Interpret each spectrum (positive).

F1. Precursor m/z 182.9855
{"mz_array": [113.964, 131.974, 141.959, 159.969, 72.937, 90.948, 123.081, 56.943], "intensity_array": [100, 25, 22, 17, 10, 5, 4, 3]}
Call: Reads as inorganic or metal-containing ion. Observed at 4.9 min.

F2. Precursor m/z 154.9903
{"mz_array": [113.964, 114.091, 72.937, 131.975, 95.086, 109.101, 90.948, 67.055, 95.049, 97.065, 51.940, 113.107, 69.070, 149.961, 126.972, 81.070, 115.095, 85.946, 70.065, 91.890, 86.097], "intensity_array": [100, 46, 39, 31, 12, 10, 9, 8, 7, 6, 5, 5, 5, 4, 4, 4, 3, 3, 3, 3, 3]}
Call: Likely iron adduct ion: FeC4H7N2O+. Observed at 5.1 min.

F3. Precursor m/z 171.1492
{"mz_array": [100.112, 171.149, 150.014, 89.071, 88.953, 72.045, 111.081, 122.019, 109.101, 132.004, 128.144, 83.086, 148.977, 130.967, 125.096, 148.027, 69.070, 107.085, 72.081, 130.050, 55.055, 84.044, 67.055, 93.070, 120.032, 153.091, 86.096, 131.930, 111.044, 101.116, 126.092, 151.013, 114.092, 105.040, 153.817], "intensity_array": [100, 46, 35, 34, 30, 23, 19, 16, 12, 12, 11, 11, 11, 10, 10, 9, 8, 8, 8, 8, 8, 7, 7, 7, 6, 6, 5, 5, 5, 5, 4, 4, 4, 4, 4], "ion": ["C6H14N+ loss of C3H5NO", "C9H19N2O+ (precursor)", "", "C3H9N2O+ loss of C6H10", "", "C3H6NO+ loss of C6H13N", "C7H11O+ loss of C2H8N2", "", "C8H13+ loss of CH6N2O", "", "C8H18N+ loss of HNCO", "C6H11+ loss of C3H8N2O", "", "", "C8H13O+ loss of CH6N2", "", "C5H9+", "C8H11+ loss of CH8N2O", "C4H10N+ loss of C5H9NO", "", "C4H7+", "C4H6NO+ loss of C5H13N", "C5H7+", "C7H9+ loss of C2H10N2O", "", "", "C5H12N+ loss of C4H7NO", "", "", "", "C7H12NO+ loss of C2H7N", "", "", "", ""]}
Call: Ion C9H19N2O+, likely [M+H]+ of C9H18N2O; structure open. Observed at 5.2 min.

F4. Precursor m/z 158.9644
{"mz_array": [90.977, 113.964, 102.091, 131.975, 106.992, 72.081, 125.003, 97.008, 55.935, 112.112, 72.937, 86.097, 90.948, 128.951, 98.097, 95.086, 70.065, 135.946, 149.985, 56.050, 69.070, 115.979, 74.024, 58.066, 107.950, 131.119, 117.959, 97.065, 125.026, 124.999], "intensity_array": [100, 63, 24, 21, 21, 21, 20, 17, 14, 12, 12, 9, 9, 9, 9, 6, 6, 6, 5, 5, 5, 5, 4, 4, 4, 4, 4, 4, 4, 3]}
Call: Reads as inorganic or metal-containing ion. A better scan would help confirm this. Observed at 4.8 min.

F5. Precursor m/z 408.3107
{"mz_array": [355.263, 337.252, 373.273, 356.266, 357.279, 374.277, 338.256, 319.242, 408.311, 213.164, 135.117, 159.117, 107.086, 147.117, 121.101, 161.132, 241.158, 285.221, 133.101, 95.085], "intensity_array": [100, 40, 37, 28, 20, 11, 11, 8, 7, 7, 4, 4, 4, 4, 3, 3, 3, 3, 3, 3], "ion": ["C24H35O2+ loss of 2 H2O + NH3", "C24H33O+ loss of H9NO3", "C24H37O3+ loss of H2O + NH3", "", "", "", "", "C24H31+ loss of H11NO4", "C24H42NO4+ (precursor)", "C16H21+", "C10H15+", "C12H15+", "", "", "", "", "", "", "", ""]}
Call: [M+NH4]+ of C24H38O4; a weak lead is 7alpha-hydroxy-3-oxo-5beta-cholan-24-oate, CC(CCC(=O)O)C1CCC2C3C(O)CC4CC(=O)CCC4(C)C3CCC12C or something close to it. Observed at 5.0 min.
Ranked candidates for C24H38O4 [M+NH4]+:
- 0.42 7alpha-hydroxy-3-oxo-5beta-cholan-24-oate, CC(CCC(=O)O)C1CCC2C3C(O)CC4CC(=O)CCC4(C)C3CCC12C
- 0.24 12alpha-hydroxy-3-oxo-5beta-cholan-24-oate, CC(CCC(=O)O)C1CCC2C3CCC4CC(=O)CCC4(C)C3CC(O)C12C
- 0.06 3beta-Hydroxy-11-oxo-5beta-cholan-24-oic Acid, CC(CCC(=O)O)C1CCC2C3CCC4CC(O)CCC4(C)C3C(=O)CC12C
- 0.05 CC(CCC(=O)O)C1CCC2C3CC(=O)C4CC(O)CCC4(C)C3CCC12C
- 0.23 something else

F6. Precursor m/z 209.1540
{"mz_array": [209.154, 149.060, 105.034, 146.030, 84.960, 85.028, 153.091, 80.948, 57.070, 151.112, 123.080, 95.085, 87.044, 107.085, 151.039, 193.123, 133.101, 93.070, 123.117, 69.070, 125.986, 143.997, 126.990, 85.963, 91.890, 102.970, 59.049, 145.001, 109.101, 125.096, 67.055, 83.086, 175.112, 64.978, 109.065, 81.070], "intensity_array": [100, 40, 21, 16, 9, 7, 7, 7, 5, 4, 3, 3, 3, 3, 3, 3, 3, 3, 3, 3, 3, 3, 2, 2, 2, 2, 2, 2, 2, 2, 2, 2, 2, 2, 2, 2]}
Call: Best ion formula, uncertain: C13H21O2+. Observed at 4.8 min.

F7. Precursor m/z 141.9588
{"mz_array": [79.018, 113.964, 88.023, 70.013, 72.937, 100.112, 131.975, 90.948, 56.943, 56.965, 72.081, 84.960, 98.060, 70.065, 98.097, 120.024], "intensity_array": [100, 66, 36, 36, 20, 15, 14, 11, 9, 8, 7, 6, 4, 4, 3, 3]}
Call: Likely iron adduct ion: FeC3H4NO2+. A better scan would help confirm this. Observed at 5.1 min.

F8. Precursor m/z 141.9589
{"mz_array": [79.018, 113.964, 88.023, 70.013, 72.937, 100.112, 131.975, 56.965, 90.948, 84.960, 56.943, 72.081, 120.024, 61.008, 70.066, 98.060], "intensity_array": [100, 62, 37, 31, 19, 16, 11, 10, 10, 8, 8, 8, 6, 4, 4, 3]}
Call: Likely iron adduct ion: FeC3H4NO2+. A better scan would help confirm this. Observed at 4.9 min.

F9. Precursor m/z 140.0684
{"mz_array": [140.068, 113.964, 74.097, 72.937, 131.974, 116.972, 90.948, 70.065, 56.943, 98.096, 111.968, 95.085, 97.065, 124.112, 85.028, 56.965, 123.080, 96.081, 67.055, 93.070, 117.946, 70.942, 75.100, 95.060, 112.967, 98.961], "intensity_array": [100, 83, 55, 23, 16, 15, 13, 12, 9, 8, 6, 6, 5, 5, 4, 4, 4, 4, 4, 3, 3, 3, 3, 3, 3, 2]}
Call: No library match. No formula scored well. Fragments with one fitting formula: 70.065 C4H8N+. Observed at 5.0 min.

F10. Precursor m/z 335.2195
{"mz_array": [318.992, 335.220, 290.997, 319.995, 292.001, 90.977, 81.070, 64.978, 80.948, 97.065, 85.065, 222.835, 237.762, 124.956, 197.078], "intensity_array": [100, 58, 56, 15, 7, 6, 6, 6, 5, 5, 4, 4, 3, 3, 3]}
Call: Best ion formula, uncertain: C18H32NaO4+. A better scan would help confirm this. Some main peaks are unassigned, so the spectrum may be mixed. Observed at 4.7 min.

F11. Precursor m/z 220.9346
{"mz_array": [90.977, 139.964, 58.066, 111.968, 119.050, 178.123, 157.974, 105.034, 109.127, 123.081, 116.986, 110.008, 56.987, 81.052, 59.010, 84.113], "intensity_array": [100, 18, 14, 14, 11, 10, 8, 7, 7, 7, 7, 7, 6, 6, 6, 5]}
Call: Reads as inorganic or metal-containing ion. Observed at 4.9 min.

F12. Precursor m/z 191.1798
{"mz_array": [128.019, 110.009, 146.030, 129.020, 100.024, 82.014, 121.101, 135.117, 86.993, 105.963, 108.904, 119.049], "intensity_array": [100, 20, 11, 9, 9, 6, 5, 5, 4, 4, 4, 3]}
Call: Best ion formula, uncertain: C14H23+. A better scan would help confirm this. Some main peaks are unassigned, so the spectrum may be mixed. Observed at 4.9 min.

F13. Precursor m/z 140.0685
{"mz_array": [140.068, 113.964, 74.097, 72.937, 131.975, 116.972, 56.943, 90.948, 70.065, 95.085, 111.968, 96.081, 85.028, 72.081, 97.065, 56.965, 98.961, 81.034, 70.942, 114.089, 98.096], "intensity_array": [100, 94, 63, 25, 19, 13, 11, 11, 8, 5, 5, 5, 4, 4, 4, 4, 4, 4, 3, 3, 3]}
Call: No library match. No formula scored well. Fragments with one fitting formula: 70.065 C4H8N+. Observed at 5.2 min.

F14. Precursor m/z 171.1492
{"mz_array": [100.112, 150.014, 89.071, 171.149, 88.953, 72.045, 122.019, 148.977, 83.086, 132.004, 130.967, 55.055, 111.080, 125.096, 128.143, 69.070, 109.101, 101.115, 84.045, 97.065, 72.081, 126.091, 93.070, 153.091, 67.055, 107.086, 130.008, 148.019, 97.008, 99.044, 81.070, 89.940, 86.097, 85.065, 91.888, 130.017], "intensity_array": [100, 39, 37, 34, 25, 22, 15, 15, 14, 13, 13, 13, 12, 10, 10, 8, 7, 7, 7, 6, 5, 5, 5, 5, 5, 5, 5, 4, 4, 4, 4, 4, 4, 3, 3, 3], "ion": ["C6H14N+ loss of C3H5NO", "", "C3H9N2O+ loss of C6H10", "C9H19N2O+ (precursor)", "", "C3H6NO+ loss of C6H13N", "", "", "C6H11+ loss of C3H8N2O", "", "", "C4H7+", "C7H11O+ loss of C2H8N2", "C8H13O+ loss of CH6N2", "C8H18N+ loss of HNCO", "C5H9+", "C8H13+ loss of CH6N2O", "", "C4H6NO+ loss of C5H13N", "C6H9O+ loss of C3H10N2", "C4H10N+ loss of C5H9NO", "C7H12NO+ loss of C2H7N", "C7H9+ loss of C2H10N2O", "", "C5H7+", "C8H11+ loss of CH8N2O", "", "", "", "", "", "", "", "", "", ""]}
Call: Ion C9H19N2O+, likely [M+H]+ of C9H18N2O; structure open. Observed at 4.8 min.

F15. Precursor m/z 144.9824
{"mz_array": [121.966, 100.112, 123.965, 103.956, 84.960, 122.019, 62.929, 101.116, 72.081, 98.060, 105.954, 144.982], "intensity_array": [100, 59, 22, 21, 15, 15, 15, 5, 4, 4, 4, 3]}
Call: Reads as inorganic or metal-containing ion. A better scan would help confirm this. Observed at 4.7 min.

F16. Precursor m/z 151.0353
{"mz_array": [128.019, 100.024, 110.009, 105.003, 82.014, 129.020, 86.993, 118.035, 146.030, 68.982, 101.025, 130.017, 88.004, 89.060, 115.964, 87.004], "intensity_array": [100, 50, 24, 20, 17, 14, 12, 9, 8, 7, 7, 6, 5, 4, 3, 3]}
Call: Likely magnesium adduct ion: MgC5H7N2O2+. Observed at 4.9 min.
